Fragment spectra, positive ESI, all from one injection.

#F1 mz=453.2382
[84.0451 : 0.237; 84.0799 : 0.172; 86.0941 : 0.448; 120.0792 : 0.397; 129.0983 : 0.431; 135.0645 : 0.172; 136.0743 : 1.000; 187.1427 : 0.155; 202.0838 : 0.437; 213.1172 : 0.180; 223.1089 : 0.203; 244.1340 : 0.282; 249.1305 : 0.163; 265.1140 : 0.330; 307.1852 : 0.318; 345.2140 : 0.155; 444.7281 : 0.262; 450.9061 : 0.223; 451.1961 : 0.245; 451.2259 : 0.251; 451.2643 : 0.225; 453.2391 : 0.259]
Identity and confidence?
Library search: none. No confident formula. Fragments with one fitting formula: 86.0941 C5H12N+, 84.0799 C5H10N+, 84.0451 C4H6NO+. Possible markers: 86.0941 (leucine or isoleucine immonium), 84.0799 (lysine or pipecolate immonium), 84.0451 (glutamate or glutamine fragment). tR 2.8 min.

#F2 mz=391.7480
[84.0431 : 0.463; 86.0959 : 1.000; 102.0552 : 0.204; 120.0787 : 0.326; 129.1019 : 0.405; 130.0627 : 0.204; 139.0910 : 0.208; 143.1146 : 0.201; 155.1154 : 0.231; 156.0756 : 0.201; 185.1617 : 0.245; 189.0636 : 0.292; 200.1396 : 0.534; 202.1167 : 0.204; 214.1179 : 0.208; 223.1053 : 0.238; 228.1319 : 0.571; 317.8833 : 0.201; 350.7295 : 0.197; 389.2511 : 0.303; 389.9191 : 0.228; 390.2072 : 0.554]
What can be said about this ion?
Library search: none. No confident formula. Fragments with one fitting formula: 102.0552 C4H8NO2+, 86.0959 C5H12N+. Possible markers: 86.0959 (leucine or isoleucine immonium). tR 2.8 min.

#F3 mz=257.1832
[84.0804 : 0.069 (C5H10N+); 86.0954 : 0.314 (C5H12N+); 104.1083 : 0.055; 120.0794 : 0.059 (C8H10N+); 130.0623 : 0.099 (C9H8N+); 133.0605 : 0.053 (C4H9N2O3+); 143.0686 : 0.053 (C7H11O3+); 144.1011 : 1.000 (C7H14NO2+); 149.0161 : 0.067; 154.0792 : 0.055; 162.0935 : 0.053; 168.0768 : 0.059; 179.1057 : 0.055 (C11H15O2+ (loss of C2H10N2O)); 195.1115 : 0.069 (C10H15N2O2+ (loss of C3H10O)); 200.1025 : 0.057; 213.0920 : 0.053; 215.0349 : 0.065; 233.0332 : 0.061; 242.0900 : 0.067; 244.0728 : 0.061; 251.0736 : 0.059; 257.1821 : 0.524 (precursor)]
What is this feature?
Best ion formula, uncertain: C13H25N2O3+. A better scan would help confirm this. (p = 0.73). tR 2.8 min.

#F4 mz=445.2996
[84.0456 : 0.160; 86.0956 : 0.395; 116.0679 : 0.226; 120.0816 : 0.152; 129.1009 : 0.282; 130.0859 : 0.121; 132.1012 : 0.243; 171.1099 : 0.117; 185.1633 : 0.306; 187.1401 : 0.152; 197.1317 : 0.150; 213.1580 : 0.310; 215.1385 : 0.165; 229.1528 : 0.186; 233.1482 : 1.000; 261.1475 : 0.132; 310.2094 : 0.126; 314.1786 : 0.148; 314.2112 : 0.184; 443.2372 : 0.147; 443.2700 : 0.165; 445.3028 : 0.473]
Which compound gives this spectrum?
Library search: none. Candidate ion formulas, none certain: C21H41N4O6+ 0.09. Fragments with one fitting formula: 86.0956 C5H12N+. Possible markers: 86.0956 (leucine or isoleucine immonium). tR 2.9 min.

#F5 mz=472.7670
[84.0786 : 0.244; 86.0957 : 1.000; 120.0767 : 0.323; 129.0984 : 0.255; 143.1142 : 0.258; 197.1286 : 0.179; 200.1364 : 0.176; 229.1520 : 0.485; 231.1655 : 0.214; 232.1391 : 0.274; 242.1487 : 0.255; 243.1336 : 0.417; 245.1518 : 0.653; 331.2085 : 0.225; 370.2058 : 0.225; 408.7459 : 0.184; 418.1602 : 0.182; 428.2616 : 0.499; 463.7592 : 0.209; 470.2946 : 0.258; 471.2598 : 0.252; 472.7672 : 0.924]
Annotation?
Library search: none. No confident formula. Fragments with one fitting formula: 86.0957 C5H12N+, 84.0786 C5H10N+. Possible markers: 86.0957 (leucine or isoleucine immonium), 84.0786 (lysine or pipecolate immonium). tR 3.0 min.

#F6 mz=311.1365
[84.0838 : 0.064; 86.0945 : 0.101 (C5H12N+); 107.0465 : 0.117; 119.0478 : 0.092 (C8H7O+); 120.0807 : 0.459 (C8H10N+); 129.1020 : 0.062 (C6H13N2O+); 136.0736 : 0.412 (C8H10NO+); 143.1184 : 0.055; 145.0490 : 0.161; 183.0652 : 0.100; 198.9911 : 0.075; 202.1065 : 0.117; 232.1350 : 0.087; 238.1185 : 0.148 (C16H16NO+ (loss of C2H3NO2)); 239.1187 : 0.061; 283.1476 : 0.200; 284.1265 : 0.072 (C17H18NO3+ (loss of HCN)); 292.1505 : 0.064; 294.1942 : 0.059; 304.8302 : 0.084; 309.1271 : 0.064; 311.1377 : 1.000 (precursor)]
Best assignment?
Best ion formula, uncertain: C18H19N2O3+. (p = 0.59). tR 3.0 min.
Chance of each structure for C18H18N2O3 [M+H]+: 0.31 cyclo(L-Tyr-Phe), O=C1NC(Cc2ccc(O)cc2)C(=O)NC1Cc1ccccc1; 0.69 something else

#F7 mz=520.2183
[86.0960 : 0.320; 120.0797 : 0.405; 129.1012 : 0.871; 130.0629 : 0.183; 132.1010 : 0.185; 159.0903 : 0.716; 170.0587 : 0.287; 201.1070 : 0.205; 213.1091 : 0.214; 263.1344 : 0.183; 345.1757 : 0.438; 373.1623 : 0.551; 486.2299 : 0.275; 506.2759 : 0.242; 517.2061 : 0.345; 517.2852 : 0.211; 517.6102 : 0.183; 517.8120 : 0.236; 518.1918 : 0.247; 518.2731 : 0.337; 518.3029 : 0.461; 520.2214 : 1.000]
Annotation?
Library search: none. No confident formula. Losses from the precursor: H2S to 486.2299. Fragments with one fitting formula: 86.0960 C5H12N+. Possible markers: 86.0960 (leucine or isoleucine immonium). tR 3.0 min.

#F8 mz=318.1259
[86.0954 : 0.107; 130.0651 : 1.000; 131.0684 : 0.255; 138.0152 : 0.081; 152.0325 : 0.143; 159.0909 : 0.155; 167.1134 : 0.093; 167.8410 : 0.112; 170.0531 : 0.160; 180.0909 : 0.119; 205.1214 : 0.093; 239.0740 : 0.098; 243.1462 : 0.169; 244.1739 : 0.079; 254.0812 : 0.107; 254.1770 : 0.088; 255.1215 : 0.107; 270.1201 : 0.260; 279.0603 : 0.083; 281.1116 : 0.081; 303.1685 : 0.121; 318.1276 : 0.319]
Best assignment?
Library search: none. No confident formula. Losses from the precursor: CH4S to 270.1201. Fragments with one fitting formula: 86.0954 C5H12N+. tR 3.1 min.

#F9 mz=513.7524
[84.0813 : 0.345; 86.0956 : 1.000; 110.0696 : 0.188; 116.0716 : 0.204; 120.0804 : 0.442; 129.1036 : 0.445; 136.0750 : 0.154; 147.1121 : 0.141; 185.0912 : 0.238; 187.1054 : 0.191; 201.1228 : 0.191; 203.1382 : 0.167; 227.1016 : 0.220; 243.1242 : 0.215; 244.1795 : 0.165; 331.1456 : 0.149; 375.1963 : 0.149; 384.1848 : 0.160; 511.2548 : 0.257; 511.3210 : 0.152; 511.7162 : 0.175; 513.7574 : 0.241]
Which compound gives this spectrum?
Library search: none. No confident formula. Fragments with one fitting formula: 120.0804 C8H10N+, 86.0956 C5H12N+, 84.0813 C5H10N+. Possible markers: 120.0804 (phenylalanine immonium), 86.0956 (leucine or isoleucine immonium), 84.0813 (lysine or pipecolate immonium). tR 3.1 min.

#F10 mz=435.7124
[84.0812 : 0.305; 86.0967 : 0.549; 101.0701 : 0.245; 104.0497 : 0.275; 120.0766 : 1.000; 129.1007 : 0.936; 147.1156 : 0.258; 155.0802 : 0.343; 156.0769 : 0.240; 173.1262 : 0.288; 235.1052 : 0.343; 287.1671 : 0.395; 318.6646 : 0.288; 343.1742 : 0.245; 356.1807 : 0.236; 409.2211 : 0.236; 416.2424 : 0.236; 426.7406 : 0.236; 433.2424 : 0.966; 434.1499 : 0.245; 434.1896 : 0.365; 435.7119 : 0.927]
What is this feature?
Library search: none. No confident formula. Fragments with one fitting formula: 101.0701 C4H9N2O+, 86.0967 C5H12N+, 84.0812 C5H10N+. Possible markers: 86.0967 (leucine or isoleucine immonium), 84.0812 (lysine or pipecolate immonium). tR 3.1 min.

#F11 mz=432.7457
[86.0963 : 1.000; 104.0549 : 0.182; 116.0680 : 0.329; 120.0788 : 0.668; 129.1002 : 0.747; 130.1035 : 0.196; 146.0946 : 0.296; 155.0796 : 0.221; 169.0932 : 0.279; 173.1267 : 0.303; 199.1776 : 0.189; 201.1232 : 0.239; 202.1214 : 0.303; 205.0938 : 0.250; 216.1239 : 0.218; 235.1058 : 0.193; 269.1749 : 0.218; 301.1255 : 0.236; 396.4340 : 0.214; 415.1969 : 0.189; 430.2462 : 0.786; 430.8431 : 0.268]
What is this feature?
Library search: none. No confident formula. Fragments with one fitting formula: 116.0680 C5H10NO2+, 86.0963 C5H12N+. Possible markers: 86.0963 (leucine or isoleucine immonium). tR 3.1 min.

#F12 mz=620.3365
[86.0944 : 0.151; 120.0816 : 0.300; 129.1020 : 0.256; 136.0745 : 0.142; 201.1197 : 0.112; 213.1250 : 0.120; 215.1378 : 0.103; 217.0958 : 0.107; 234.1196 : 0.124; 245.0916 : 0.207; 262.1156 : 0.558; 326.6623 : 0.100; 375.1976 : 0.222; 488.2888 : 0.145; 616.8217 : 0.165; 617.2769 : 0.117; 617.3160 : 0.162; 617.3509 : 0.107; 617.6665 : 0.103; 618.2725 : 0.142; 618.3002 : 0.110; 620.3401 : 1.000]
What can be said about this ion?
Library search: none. No confident formula. Losses from the precursor: C5H8O4 to 488.2888. Fragments with one fitting formula: 86.0944 C5H12N+. Possible markers: 86.0944 (leucine or isoleucine immonium). tR 3.1 min.

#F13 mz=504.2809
[74.8944 : 0.170; 86.0957 : 0.796 (C5H12N+); 120.0772 : 0.362; 129.1016 : 0.446 (C6H13N2O+); 133.0565 : 0.211; 136.0755 : 0.424 (C8H10NO+); 187.1411 : 0.415; 197.1263 : 0.186 (C10H17N2O2+); 201.1208 : 0.254 (C9H17N2O3+); 215.1332 : 0.421; 235.1182 : 0.164; 245.1099 : 0.177 (C10H17N2O5+); 260.1459 : 0.177; 326.1717 : 0.155; 389.1309 : 0.189; 395.1473 : 0.173; 397.7643 : 0.257; 495.2632 : 0.158; 501.2785 : 0.226; 501.9538 : 0.177; 502.2755 : 0.158; 504.2790 : 1.000 (precursor)]
Which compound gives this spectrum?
Best ion formula, uncertain: C25H38N5O6+. The call may need more than this one scan. (p = 0.52). tR 3.2 min.

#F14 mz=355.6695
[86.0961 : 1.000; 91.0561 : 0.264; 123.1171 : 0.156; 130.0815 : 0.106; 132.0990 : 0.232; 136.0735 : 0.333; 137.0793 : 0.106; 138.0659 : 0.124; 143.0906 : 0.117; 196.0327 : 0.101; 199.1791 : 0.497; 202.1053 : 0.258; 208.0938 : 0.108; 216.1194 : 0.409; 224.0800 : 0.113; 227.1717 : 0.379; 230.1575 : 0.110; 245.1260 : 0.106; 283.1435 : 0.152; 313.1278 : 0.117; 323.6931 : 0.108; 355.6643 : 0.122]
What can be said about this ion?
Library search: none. No confident formula. Fragments with one fitting formula: 123.1171 C9H15+, 86.0961 C5H12N+. Possible markers: 86.0961 (leucine or isoleucine immonium). tR 3.2 min.

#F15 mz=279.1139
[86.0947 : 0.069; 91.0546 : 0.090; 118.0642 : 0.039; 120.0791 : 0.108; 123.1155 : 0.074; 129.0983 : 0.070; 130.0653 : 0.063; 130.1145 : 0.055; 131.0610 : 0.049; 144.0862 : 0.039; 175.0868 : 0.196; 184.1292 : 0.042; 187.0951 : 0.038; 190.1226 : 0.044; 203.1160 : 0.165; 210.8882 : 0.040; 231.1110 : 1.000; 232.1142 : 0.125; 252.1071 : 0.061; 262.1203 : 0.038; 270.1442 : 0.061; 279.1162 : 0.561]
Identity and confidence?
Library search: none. Candidate ion formulas, none certain: C14H19N2O2S+ 0.24. Losses from the precursor: CH4S to 231.1110. Fragments with one fitting formula: 86.0947 C5H12N+. tR 3.2 min.

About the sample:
Organism: Mus musculus
Instrument: maXis
Preparation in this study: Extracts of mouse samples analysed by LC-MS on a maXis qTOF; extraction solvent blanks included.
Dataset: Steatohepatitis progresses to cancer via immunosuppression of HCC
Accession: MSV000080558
